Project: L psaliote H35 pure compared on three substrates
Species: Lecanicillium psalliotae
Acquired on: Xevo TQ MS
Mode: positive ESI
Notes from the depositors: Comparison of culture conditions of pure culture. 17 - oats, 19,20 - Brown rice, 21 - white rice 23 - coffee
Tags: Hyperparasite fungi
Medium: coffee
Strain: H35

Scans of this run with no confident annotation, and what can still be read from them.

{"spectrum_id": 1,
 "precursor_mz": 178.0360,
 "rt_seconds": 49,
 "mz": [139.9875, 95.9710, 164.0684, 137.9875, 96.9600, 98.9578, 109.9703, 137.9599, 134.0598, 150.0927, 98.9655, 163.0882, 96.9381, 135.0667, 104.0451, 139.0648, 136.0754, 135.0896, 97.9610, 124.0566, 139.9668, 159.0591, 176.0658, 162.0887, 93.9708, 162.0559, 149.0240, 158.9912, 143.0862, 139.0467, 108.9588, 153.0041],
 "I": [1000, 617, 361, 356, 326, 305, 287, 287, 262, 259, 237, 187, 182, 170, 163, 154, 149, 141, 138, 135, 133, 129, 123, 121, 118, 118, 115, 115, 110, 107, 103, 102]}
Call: Unknown.

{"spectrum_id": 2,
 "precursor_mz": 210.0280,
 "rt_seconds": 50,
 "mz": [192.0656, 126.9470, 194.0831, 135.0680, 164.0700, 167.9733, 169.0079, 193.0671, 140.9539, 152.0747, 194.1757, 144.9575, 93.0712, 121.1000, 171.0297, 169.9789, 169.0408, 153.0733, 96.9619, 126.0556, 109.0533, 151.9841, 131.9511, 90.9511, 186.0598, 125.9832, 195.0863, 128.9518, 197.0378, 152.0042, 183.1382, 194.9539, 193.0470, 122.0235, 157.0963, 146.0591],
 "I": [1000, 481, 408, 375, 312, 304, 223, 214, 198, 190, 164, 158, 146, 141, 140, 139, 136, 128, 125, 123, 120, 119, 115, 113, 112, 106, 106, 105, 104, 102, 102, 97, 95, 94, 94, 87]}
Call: Unknown.

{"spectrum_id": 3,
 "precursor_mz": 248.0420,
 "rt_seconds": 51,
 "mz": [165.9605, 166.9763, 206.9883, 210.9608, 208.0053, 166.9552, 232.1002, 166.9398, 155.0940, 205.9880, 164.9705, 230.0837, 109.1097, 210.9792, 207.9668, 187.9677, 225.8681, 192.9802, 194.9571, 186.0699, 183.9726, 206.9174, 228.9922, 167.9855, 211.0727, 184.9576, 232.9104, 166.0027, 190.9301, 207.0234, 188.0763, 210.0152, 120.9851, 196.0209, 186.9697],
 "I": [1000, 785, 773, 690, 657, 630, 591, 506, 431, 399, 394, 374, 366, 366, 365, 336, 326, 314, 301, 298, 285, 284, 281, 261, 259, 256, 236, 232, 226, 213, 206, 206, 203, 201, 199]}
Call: Likely inorganic or metal-containing ion. Confidence 0.65.

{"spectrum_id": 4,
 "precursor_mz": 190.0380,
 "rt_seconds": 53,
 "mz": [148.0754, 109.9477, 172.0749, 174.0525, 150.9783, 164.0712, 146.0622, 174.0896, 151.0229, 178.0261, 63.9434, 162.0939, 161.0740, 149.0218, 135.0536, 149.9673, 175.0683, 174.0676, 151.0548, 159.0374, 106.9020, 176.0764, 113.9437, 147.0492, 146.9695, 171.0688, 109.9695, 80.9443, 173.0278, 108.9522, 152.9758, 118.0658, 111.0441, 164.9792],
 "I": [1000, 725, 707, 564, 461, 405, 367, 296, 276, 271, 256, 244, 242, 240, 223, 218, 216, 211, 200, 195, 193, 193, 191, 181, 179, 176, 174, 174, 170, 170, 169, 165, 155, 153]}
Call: By mass alone: 111.0441 C6H7O2+.

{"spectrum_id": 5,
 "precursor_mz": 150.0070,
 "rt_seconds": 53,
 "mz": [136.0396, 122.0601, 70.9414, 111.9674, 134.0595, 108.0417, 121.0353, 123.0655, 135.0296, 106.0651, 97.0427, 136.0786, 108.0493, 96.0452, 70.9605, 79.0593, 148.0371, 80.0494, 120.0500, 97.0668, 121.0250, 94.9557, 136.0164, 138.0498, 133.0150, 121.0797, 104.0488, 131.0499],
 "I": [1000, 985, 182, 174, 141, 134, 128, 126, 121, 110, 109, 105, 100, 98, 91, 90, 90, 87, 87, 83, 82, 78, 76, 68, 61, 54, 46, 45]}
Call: Not annotated.

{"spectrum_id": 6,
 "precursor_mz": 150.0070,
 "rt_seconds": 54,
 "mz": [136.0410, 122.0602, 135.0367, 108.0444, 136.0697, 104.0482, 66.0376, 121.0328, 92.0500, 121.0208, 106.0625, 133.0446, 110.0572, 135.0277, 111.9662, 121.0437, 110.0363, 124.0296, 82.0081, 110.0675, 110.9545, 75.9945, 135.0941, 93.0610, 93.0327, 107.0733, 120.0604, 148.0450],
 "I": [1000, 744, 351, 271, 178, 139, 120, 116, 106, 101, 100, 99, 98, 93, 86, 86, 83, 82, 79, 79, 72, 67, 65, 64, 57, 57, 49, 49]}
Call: No annotation.

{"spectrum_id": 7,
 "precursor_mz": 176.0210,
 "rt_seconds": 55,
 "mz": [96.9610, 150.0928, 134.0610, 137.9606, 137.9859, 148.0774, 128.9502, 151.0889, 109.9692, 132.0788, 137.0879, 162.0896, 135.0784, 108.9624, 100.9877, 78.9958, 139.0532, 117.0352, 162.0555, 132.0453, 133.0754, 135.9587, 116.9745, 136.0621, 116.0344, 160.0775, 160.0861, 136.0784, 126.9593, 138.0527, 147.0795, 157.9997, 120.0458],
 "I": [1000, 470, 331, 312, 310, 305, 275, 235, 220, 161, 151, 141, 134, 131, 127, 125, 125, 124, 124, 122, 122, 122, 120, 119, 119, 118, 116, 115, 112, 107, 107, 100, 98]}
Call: Neutral losses: C2H5NO2 to 100.9877. By mass alone: 116.0344 C4H6NO3+.

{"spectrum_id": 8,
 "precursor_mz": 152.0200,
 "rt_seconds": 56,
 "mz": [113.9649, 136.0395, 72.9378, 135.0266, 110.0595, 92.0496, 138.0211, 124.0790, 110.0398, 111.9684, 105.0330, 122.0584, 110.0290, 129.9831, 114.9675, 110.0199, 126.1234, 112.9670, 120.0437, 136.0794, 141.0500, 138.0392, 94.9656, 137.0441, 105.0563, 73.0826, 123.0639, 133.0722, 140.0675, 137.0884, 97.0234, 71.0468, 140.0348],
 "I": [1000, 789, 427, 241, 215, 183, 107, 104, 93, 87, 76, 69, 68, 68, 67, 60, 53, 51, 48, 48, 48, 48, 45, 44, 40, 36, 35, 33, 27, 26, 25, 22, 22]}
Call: Likely inorganic or metal-containing ion. Confidence 0.80.

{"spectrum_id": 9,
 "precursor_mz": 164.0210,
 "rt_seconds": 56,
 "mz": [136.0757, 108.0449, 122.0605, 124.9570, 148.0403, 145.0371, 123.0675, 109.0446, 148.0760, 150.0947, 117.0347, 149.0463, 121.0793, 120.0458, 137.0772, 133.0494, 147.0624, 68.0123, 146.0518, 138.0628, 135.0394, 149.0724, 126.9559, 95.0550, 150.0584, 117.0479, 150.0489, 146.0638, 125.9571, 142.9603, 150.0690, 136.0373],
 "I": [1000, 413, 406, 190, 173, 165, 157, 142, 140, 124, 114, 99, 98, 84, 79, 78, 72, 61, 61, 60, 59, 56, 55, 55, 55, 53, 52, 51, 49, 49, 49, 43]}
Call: Not annotated.

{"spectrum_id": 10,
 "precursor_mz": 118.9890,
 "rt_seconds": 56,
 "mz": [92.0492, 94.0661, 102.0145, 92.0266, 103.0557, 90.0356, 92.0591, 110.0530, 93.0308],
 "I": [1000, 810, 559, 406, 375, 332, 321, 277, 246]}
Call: Unknown.

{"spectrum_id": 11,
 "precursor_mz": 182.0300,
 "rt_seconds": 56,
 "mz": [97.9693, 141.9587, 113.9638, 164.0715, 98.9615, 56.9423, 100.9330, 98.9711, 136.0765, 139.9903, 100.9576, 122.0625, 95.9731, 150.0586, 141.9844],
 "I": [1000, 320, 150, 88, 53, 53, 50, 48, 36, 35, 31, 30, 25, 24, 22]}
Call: Likely inorganic or metal-containing ion. Confidence 0.80.

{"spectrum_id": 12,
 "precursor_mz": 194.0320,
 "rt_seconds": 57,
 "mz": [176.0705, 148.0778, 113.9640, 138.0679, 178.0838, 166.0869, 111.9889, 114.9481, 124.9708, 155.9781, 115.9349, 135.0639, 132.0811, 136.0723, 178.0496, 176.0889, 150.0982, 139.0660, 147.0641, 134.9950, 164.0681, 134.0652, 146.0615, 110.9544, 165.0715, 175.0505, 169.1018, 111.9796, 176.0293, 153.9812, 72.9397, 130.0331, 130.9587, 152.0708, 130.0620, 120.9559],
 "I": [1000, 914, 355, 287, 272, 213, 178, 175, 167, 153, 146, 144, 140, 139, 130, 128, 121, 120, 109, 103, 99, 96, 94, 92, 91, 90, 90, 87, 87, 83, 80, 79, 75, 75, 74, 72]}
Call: No annotation.

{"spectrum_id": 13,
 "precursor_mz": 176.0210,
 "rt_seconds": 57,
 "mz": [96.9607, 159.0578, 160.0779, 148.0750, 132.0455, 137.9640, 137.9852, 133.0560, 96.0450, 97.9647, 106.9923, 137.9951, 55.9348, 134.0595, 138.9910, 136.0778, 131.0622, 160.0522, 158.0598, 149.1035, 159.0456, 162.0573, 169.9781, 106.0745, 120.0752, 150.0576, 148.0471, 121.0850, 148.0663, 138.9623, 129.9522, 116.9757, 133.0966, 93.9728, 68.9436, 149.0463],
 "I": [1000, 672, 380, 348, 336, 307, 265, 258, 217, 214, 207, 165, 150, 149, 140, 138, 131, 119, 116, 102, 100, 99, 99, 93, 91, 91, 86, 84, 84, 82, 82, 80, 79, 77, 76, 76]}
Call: By mass alone: 96.0450 C5H6NO+.

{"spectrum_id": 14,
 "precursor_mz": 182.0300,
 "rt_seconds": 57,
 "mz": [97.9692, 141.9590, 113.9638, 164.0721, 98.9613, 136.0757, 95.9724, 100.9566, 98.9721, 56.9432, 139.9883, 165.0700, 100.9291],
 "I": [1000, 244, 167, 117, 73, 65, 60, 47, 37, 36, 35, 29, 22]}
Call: Likely inorganic or metal-containing ion. Confidence 0.80.

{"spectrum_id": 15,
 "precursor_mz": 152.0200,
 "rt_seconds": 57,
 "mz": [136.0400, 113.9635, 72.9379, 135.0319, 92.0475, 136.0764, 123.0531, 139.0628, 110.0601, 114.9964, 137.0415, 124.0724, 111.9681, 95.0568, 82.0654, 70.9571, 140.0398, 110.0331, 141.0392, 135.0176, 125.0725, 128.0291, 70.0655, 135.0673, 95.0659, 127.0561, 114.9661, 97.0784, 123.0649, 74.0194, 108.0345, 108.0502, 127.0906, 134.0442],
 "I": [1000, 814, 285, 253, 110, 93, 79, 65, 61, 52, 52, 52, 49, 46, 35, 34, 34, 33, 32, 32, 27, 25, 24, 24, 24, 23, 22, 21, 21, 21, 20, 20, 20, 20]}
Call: Likely inorganic or metal-containing ion. Confidence 0.80.

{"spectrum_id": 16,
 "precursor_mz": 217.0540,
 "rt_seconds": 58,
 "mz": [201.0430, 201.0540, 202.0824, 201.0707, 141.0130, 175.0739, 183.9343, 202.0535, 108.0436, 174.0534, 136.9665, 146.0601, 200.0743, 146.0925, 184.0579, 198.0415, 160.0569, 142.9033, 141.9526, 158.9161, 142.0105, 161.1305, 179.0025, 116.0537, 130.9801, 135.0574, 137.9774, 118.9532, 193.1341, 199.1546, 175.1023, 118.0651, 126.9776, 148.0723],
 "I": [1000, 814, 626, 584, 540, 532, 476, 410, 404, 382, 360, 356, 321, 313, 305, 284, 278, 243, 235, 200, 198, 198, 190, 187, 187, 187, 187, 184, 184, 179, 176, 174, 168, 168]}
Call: Unassigned.
